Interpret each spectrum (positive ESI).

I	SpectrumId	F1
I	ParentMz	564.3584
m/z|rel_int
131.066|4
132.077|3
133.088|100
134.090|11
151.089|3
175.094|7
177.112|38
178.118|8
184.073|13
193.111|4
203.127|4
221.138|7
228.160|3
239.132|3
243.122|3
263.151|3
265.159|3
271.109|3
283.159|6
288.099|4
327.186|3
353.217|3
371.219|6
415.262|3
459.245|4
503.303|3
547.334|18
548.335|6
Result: Losses from the precursor: NH3 to 547.334. Fragments: 547.334 C24H51O13+, 177.112 C8H17O4+, 133.088 C6H13O3+. Likely dodecaethylene glycol, OCCOCCOCCOCCOCCOCCOCCOCCOCCOCCOCCOCCO (C24H50O13, [M+NH4]+). (p = 0.79). Retention time: 193 s.
Candidates for C24H50O13 [M+NH4]+, with the chance of each: 79% dodecaethylene glycol, OCCOCCOCCOCCOCCOCCOCCOCCOCCOCCOCCOCCO; 4% COC(COCCOCCOCCOCCOCCOCCOCCOCCOCCOCCO)OC; 17% not listed

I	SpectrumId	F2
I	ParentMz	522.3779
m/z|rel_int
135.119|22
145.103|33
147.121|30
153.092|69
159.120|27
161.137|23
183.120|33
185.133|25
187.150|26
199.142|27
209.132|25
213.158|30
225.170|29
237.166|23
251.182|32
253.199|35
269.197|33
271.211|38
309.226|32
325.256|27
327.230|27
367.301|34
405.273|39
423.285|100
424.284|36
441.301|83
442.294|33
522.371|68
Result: Fragments with one fitting formula: 135.119 C10H15+. No formula scored well. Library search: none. Retention time: 244 s.

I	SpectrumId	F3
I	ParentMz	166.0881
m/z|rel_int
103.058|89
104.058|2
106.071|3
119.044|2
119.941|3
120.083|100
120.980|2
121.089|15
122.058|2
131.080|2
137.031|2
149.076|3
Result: Losses from the precursor: CH2O2 to 120.083. Ranked ion formulas (unconfirmed): C6H16NO2S+, score 0.41. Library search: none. Retention time: 29 s.

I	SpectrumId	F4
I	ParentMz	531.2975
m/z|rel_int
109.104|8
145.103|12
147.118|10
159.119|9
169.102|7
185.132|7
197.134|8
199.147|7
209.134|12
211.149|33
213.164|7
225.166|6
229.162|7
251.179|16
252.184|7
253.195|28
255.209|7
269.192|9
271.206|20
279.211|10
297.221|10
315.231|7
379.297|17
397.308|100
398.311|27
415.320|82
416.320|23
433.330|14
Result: Ion formula C27H47O8S+; adduct and structure open. Some main peaks are unassigned, so the spectrum may be mixed. Retention time: 242 s.

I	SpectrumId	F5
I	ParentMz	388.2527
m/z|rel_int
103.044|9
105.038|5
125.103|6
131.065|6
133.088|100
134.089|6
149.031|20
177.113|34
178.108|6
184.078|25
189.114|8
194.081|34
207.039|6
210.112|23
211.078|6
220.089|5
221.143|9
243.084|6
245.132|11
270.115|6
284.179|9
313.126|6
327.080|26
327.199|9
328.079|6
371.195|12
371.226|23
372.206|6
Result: Losses from the precursor: NH3 to 371.226. Fragment formulas: 371.226 C16H35O9+, 327.199 C14H31O8+, 210.112 C11H16NO3+, 194.081 C10H12NO3+, 177.113 C8H17O4+, 133.088 C6H13O3+. Ion formula probably C16H38NO9+. (p = 0.58). Retention time: 165 s.

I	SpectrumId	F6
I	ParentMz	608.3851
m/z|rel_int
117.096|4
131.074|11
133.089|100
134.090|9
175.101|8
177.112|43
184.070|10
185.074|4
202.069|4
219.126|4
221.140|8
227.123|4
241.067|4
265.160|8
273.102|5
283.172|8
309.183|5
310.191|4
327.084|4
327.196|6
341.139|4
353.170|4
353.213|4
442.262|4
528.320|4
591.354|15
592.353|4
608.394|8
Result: Ion formula C26H58NO14+; adduct and structure open. This scan alone may not settle the call. (p = 0.98). Retention time: 196 s.

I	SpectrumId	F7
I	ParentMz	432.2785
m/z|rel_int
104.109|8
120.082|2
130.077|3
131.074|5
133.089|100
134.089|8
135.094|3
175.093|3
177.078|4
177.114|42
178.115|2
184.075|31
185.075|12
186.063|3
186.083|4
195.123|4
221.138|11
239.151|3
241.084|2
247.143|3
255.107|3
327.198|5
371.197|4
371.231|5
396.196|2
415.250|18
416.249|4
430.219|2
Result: No formula scored well. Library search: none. Retention time: 175 s.

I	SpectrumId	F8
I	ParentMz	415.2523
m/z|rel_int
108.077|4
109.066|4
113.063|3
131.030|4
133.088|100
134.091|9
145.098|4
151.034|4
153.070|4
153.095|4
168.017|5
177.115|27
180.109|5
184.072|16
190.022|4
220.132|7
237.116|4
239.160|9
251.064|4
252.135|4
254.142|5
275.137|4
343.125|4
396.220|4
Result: Fragment formulas: 153.070 C12H9+, 133.088 C6H13O3+. Likely Nonaethylene glycol, OCCOCCOCCOCCOCCOCCOCCOCCOCCO (C18H38O10, [M+H]+). (p = 0.71). Retention time: 175 s.
Candidates for C18H38O10 [M+H]+, with the chance of each: 71% Nonaethylene glycol, OCCOCCOCCOCCOCCOCCOCCOCCOCCO; 29% not listed

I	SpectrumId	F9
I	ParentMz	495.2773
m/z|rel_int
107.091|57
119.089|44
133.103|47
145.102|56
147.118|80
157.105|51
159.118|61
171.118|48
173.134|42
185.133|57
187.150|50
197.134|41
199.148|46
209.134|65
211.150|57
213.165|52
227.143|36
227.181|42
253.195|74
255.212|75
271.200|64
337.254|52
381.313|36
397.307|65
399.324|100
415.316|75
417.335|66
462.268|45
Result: Ion formula probably C27H43O6S+. This ion alone may not settle the call. (p = 0.58). Retention time: 244 s.

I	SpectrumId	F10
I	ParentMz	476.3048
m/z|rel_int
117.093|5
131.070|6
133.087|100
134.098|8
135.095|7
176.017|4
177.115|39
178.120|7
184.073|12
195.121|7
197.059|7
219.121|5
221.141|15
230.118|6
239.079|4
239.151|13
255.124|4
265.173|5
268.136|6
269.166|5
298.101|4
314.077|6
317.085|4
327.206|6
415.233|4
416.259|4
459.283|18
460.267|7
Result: Losses from the precursor: NH3 to 459.283. Assigned ions: 459.283 C20H43O11+, 239.151 C10H23O6+, 230.118 C14H16NO2+, 197.059 C13H9O2+, 133.087 C6H13O3+, 131.070 C6H11O3+. Ion formula probably C20H46NO11+. Likely class: Organooxygen compounds. (p = 0.74). Retention time: 180 s.

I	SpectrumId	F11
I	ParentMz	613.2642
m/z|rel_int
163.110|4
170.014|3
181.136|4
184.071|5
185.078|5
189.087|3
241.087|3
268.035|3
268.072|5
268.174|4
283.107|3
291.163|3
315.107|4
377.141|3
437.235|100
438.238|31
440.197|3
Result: Losses from the precursor: C6H8O6 to 437.235. Ion formula probably C24H46NaO16+. This ion alone may not settle the call. (p = 0.88). Retention time: 170 s.

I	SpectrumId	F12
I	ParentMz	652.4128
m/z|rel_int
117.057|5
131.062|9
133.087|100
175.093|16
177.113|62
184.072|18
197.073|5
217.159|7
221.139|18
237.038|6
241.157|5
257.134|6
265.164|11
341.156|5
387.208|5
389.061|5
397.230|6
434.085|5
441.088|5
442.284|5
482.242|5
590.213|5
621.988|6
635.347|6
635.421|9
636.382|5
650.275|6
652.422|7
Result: Peaks explained: 265.164 C12H25O6+, 221.139 C10H21O5+, 177.113 C8H17O4+, 133.087 C6H13O3+. Likely HO-PEG14-OH, OCCOCCOCCOCCOCCOCCOCCOCCOCCOCCOCCOCCOCCOCCO (C28H58O15, [M+NH4]+). Likely class: Organooxygen compounds. (p = 0.83). Retention time: 201 s.
Candidates for C28H58O15 [M+NH4]+, with the chance of each: 83% HO-PEG14-OH, OCCOCCOCCOCCOCCOCCOCCOCCOCCOCCOCCOCCOCCOCCO; 17% not listed

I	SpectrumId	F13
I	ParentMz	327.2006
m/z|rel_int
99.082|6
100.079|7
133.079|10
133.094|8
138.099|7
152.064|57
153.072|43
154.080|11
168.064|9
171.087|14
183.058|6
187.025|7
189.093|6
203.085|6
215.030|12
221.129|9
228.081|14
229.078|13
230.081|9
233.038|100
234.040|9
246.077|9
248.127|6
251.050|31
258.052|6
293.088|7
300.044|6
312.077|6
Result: Ion formula probably C14H31O8+. This scan alone may not settle the call. Some main peaks are unassigned, so the spectrum may be mixed. Retention time: 152 s.

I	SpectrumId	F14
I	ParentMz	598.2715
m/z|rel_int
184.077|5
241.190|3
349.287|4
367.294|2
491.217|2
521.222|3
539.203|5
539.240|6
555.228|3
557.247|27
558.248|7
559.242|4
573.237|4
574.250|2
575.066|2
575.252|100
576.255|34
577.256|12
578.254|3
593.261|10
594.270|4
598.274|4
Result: Ion formula probably C26H48NO10S2+. This ion alone may not settle the call. Some main peaks are unassigned, so the spectrum may be mixed. Retention time: 235 s.

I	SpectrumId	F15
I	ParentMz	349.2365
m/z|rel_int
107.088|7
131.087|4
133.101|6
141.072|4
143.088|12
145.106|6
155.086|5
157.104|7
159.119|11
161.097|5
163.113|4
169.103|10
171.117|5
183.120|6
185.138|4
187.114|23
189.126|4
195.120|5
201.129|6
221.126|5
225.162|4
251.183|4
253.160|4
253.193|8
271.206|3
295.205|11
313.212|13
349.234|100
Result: Losses from the precursor: 3 H2O to 295.205. Fragments with one fitting formula: 131.087 C10H11+. No formula scored well. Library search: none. Retention time: 217 s.

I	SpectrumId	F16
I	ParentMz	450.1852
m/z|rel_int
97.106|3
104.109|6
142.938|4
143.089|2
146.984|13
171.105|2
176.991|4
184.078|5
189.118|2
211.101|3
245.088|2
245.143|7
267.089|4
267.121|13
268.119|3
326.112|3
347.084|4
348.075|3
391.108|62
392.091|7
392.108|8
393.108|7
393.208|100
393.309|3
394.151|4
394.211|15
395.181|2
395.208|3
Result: Ion formula probably C17H34NNaO9P+. This scan alone may not settle the call. Retention time: 176 s.

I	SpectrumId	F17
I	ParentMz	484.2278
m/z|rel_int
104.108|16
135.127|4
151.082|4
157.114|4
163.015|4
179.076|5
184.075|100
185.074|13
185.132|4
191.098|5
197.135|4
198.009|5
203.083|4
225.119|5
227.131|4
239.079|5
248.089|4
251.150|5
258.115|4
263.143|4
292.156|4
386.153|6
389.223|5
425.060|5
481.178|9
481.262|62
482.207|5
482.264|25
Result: Tentatively the lipid PC 12:1;O2 (C20H38NO10P, [M+H]+). This scan alone may not settle the call. (p = 0.71). Retention time: 190 s.

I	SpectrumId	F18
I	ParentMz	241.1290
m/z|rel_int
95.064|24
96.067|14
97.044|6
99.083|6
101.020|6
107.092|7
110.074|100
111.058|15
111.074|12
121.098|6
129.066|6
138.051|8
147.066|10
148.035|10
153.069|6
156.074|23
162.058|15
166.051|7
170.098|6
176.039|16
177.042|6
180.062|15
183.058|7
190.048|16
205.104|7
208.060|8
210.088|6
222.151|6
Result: Ion formula probably C10H17N4O3+. Some main peaks are unassigned, so the spectrum may be mixed. Retention time: 199 s.

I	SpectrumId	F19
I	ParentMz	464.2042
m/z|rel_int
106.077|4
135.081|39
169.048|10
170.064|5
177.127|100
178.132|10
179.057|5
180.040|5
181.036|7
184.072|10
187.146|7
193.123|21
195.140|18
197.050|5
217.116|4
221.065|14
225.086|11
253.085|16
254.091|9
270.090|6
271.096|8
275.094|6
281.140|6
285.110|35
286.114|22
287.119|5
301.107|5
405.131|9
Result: Tentatively the lipid LPC 10:1;O2 (C18H36NO9P, [M+Na]+). This scan alone may not settle the call. (p = 0.83). Retention time: 205 s.

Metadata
Source given for the study: animalia
MS platform: maXis
Preparation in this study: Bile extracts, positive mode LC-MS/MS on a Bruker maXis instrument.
Material: bile
Method: positive mode LC-MS/MS, maXis
Project: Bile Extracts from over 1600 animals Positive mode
